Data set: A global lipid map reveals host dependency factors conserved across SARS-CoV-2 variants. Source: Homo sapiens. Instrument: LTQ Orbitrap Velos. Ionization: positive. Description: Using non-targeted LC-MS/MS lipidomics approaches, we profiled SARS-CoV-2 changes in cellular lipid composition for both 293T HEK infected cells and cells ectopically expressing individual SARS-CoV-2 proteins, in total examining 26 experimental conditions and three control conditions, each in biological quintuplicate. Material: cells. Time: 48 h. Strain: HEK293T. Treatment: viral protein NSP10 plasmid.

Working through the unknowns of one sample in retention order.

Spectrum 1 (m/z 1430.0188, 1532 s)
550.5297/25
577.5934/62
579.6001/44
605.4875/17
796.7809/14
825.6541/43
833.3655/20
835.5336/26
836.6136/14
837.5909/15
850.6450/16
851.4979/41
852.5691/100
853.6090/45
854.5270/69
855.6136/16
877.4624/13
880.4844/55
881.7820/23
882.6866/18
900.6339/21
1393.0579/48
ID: Tentative composition C79H147O17P2+. This ion alone may not settle the call. Much of the strong signal is not assigned to this ion.

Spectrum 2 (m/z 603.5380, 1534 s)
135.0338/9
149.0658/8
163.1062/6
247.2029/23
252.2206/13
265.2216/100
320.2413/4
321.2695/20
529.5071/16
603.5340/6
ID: Composition C39H71O4+; not identified further. This scan alone may not settle the call. Much of the strong signal is not assigned to this ion.

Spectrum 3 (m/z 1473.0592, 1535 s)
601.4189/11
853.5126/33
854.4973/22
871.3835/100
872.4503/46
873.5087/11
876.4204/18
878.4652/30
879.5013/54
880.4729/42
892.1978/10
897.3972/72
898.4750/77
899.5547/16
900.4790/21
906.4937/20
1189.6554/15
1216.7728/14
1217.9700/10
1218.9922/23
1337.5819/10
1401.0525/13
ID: Tentative composition C81H152NO17P2+. This scan alone may not settle the call. Much of the strong signal is not assigned to this ion.

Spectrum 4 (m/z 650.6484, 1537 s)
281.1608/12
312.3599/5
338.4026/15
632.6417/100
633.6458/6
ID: Composition C42H84NO3+; not identified further. This scan alone may not settle the call.

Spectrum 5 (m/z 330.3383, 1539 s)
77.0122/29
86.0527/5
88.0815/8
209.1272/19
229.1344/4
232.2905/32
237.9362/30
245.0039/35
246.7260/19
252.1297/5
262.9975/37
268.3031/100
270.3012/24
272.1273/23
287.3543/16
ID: Tentative composition C20H44NO2+. Much of the strong signal is not assigned to this ion.

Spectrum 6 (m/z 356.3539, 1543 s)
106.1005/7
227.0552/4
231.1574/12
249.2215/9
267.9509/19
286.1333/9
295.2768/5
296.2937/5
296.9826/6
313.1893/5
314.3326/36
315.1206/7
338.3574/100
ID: Composition C22H46NO2+; not identified further. This scan alone may not settle the call. Much of the strong signal is not assigned to this ion.

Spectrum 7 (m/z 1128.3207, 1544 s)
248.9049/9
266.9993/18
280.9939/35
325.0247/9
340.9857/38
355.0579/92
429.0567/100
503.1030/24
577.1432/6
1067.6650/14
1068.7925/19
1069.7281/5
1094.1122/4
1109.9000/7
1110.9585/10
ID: Reads as siloxane background ion. This scan alone may not settle the call. (p = 0.93)

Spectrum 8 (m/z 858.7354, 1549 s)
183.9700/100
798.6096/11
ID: Tentative composition C50H101NO7P+. This scan alone may not settle the call. Much of the strong signal is not assigned to this ion.

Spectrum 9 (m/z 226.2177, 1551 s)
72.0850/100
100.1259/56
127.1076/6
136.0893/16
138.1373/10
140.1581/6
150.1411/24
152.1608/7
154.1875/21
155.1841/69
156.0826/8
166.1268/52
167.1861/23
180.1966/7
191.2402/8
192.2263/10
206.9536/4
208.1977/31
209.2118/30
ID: Tentative composition C14H28NO+. Much of the strong signal is not assigned to this ion.

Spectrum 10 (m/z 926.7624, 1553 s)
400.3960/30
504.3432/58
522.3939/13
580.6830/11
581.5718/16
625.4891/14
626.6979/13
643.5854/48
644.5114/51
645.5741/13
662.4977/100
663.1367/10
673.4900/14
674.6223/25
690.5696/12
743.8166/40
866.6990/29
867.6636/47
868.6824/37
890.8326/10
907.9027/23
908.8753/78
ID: Tentative composition C54H105NO8P+. This ion alone may not settle the call.

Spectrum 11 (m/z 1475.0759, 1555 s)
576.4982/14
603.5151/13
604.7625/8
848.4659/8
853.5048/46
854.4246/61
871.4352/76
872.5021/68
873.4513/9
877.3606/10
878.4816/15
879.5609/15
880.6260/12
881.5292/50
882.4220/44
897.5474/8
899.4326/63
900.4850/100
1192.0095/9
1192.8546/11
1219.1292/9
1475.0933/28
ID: Tentative composition C81H154NO17P2+. Much of the strong signal is not assigned to this ion.

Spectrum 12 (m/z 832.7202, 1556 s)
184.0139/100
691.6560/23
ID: Tentative composition C48H99NO7P+. This scan alone may not settle the call. (p = 0.70)

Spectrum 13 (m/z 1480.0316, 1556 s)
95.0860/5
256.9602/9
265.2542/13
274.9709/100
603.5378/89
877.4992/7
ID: Likely formula C81H150O17P2 ([M+Na]+, ion C81H150NaO17P2+). Likely class: Glycerophospholipids. (p = 0.73).
Peak assignments: 95.0860: C7H11+ | 256.9602: C3H8NaO8P2+ | 265.2542: C18H33O+ | 274.9709: C3H10NaO9P2+

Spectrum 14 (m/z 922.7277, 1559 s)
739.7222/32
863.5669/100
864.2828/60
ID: Tentative composition C52H102NNaO8P+. This ion alone may not settle the call. Much of the strong signal is not assigned to this ion.

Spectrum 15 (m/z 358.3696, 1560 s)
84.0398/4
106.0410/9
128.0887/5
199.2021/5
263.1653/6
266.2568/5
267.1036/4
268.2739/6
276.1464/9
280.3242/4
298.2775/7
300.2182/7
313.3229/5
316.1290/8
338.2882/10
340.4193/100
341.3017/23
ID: Tentative composition C22H48NO2+. Much of the strong signal is not assigned to this ion.
